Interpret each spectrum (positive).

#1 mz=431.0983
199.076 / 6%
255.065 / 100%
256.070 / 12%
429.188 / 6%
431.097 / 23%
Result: Ion C21H19O10+, likely [M+H]+ of C21H18O10; structure open. Retention time: 3.9 min.
Chance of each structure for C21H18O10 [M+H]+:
  0.49 daidzein-7-o-glucuronide, O=C(O)C1OC(Oc2ccc3c(=O)c(-c4ccc(O)cc4)coc3c2)C(O)C(O)C1O
  0.06 Daidzein 4'-O-glucuronide, O=C(O)C1OC(Oc2ccc(-c3coc4cc(O)ccc4c3=O)cc2)C(O)C(O)C1O
  0.45 none of these
Peak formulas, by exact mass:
  431.097 = C21H19O10+ precursor
  255.065 = C15H11O4+
  199.076 = C13H11O2+

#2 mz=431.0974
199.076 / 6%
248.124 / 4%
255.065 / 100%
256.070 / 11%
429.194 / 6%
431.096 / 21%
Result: Ion C21H19O10+, likely [M+H]+ of C21H18O10; structure open. Retention time: 3.9 min.
Chance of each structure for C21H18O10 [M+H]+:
  0.49 daidzein-7-o-glucuronide, O=C(O)C1OC(Oc2ccc3c(=O)c(-c4ccc(O)cc4)coc3c2)C(O)C(O)C1O
  0.06 Daidzein 4'-O-glucuronide, O=C(O)C1OC(Oc2ccc(-c3coc4cc(O)ccc4c3=O)cc2)C(O)C(O)C1O
  0.45 none of these
Peak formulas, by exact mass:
  431.096 = C21H19O10+ precursor
  255.065 = C15H11O4+
  199.076 = C13H11O2+

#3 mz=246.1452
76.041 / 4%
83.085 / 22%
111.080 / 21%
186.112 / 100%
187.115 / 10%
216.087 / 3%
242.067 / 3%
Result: Formula candidates: C10H20N3O4+ 0.36. Retention time: 3.6 min.

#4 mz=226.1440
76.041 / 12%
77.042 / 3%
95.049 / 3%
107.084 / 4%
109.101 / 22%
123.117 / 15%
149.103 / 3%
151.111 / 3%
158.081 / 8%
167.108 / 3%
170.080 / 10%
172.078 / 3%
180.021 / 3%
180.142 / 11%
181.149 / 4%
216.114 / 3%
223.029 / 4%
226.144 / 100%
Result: Ion C12H20NO3+, likely [M+H]+ of C12H19NO3; structure open. Retention time: 3.9 min.

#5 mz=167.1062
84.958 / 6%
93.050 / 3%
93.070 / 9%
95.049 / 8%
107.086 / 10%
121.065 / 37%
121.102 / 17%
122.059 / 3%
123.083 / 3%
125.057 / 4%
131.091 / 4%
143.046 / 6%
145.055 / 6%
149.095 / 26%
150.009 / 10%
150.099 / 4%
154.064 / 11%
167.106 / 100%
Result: Ion C10H15O2+, likely [M+H]+ of C10H14O2; structure open. Retention time: 3.8 min.
Chance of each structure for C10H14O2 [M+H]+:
  0.28 Camphorquinone, CC12CCC(C(=O)C1=O)C2(C)C
  0.05 cinerolone, CC=CCC1=C(C)C(O)CC1=O
  0.04 7-methyl-9-oxatricyclo[5.2.1.01,6]decan-5-one, CC12COC3(CCCC(=O)C13)C2
  0.63 none of these
Peak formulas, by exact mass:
  167.106 = C10H15O2+ precursor
  121.102 = C9H13+ loss of CH2O2
  121.065 = C8H9O+ loss of C2H6O
  107.086 = C8H11+ loss of C2H4O2
  95.049 = C6H7O+ loss of C4H8O
  93.070 = C7H9+ loss of C3H6O2

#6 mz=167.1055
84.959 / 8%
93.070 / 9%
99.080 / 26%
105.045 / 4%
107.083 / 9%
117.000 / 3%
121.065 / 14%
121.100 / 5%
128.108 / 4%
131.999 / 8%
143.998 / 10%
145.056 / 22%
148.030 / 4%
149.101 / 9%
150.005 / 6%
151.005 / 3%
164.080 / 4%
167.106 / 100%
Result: Ion formula C10H15O2+; adduct and structure open. This scan alone may not settle the call. Retention time: 3.8 min.

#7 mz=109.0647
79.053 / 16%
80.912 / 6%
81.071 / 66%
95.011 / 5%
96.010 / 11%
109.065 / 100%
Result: Ion formula C7H9O+; adduct and structure open. This scan alone may not settle the call. Retention time: 3.6 min.
Peak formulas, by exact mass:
  109.065 = C7H9O+ precursor
  81.071 = C6H9+ loss of CO

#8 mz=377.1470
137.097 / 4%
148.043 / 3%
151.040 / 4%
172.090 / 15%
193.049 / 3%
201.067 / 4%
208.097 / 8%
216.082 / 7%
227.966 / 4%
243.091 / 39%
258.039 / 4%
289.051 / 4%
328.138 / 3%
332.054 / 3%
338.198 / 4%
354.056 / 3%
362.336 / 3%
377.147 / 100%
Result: [M+H]+ of C17H20N4O6; best candidate, uncertain: Riboflavin, Cc1cc2nc3c(=O)[nH]c(=O)nc-3n(CC(O)C(O)C(O)CO)c2cc1C. Retention time: 3.7 min.
Chance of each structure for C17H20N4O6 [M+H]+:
  0.56 Riboflavin, Cc1cc2nc3c(=O)[nH]c(=O)nc-3n(CC(O)C(O)C(O)CO)c2cc1C
  0.07 Cc1ccc2c(nc3c(=O)[nH]c(=O)nc-3n2CC(O)C(O)C(O)CO)c1C
  0.05 Cc1cc2nc3[nH]c(=O)n(CC(O)C(O)C(O)CO)c(=O)c3nc2cc1C
  0.32 none of these
Peak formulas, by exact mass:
  377.147 = C17H21N4O6+ precursor
  258.039 = C13H8NO5+
  243.091 = C14H13NO3+•
  216.082 = C16H10N+
  208.097 = C11H14NO3+
  201.067 = C11H9N2O2+
  193.049 = C10H9O4+
  151.040 = C8H7O3+
  137.097 = C9H13O+

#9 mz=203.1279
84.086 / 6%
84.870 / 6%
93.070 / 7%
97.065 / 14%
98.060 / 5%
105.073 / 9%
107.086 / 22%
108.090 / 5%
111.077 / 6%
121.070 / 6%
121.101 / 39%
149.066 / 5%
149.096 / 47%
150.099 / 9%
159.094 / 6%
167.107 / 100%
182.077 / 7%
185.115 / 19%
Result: Ion formula C10H19O4+; adduct and structure open. This scan alone may not settle the call. Retention time: 3.8 min.
Peak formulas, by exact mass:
  167.107 = C10H15O2+ loss of 2 H2O
  149.096 = C10H13O+ loss of 3 H2O
  121.101 = C9H13+ loss of CH6O4
  107.086 = C8H11+ loss of C2H8O4
  97.065 = C6H9O+
  93.070 = C7H9+

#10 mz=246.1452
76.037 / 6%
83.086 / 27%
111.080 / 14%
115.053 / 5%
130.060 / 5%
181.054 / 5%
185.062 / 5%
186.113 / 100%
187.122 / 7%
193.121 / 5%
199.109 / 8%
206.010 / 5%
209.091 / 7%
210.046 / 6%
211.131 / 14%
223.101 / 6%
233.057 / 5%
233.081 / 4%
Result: Formula candidates: C10H20N3O4+ 0.30. Retention time: 3.7 min.

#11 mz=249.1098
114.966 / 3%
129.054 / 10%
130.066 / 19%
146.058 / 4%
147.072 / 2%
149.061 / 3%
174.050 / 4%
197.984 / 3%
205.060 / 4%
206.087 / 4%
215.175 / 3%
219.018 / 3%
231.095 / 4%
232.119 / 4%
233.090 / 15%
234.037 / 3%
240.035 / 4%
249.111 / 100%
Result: No confident match or formula. Retention time: 3.8 min.

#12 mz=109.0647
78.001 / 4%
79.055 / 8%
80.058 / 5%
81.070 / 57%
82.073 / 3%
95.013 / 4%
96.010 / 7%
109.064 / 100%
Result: Ion formula C7H9O+; adduct and structure open. This scan alone may not settle the call. Retention time: 3.5 min.
Peak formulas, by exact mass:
  109.064 = C7H9O+ precursor
  81.070 = C6H9+ loss of CO
  79.055 = C6H7+ loss of CH2O

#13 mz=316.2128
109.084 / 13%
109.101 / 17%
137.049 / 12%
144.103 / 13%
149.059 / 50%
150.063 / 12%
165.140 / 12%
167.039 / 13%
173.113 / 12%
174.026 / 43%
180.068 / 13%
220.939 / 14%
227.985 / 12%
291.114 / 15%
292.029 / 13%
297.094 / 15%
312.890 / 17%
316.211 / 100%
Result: Ion formula probably C16H30NO5+. This scan alone may not settle the call. Some main peaks are unassigned, so the spectrum may be mixed. Retention time: 3.9 min.

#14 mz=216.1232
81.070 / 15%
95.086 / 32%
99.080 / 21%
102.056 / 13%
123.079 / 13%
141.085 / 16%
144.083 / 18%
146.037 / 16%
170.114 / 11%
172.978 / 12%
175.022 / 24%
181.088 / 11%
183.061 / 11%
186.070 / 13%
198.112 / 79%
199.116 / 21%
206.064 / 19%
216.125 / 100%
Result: Ion formula C10H18NO4+; adduct and structure open. Retention time: 3.7 min.

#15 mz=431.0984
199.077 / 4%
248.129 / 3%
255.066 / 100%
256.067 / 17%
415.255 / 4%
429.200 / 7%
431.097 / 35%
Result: Ion C21H19O10+, likely [M+H]+ of C21H18O10; structure open. This scan alone may not settle the call. Retention time: 3.9 min.
Chance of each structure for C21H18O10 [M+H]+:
  0.37 daidzein-7-o-glucuronide, O=C(O)C1OC(Oc2ccc3c(=O)c(-c4ccc(O)cc4)coc3c2)C(O)C(O)C1O
  0.04 Daidzein 4'-O-glucuronide, O=C(O)C1OC(Oc2ccc(-c3coc4cc(O)ccc4c3=O)cc2)C(O)C(O)C1O
  0.59 none of these
Peak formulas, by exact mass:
  431.097 = C21H19O10+ precursor
  255.066 = C15H11O4+

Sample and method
Sample origin: Mus musculus
MS platform: maXis
Treatment: poly I:C, Streptococcus
Material: urine
Study: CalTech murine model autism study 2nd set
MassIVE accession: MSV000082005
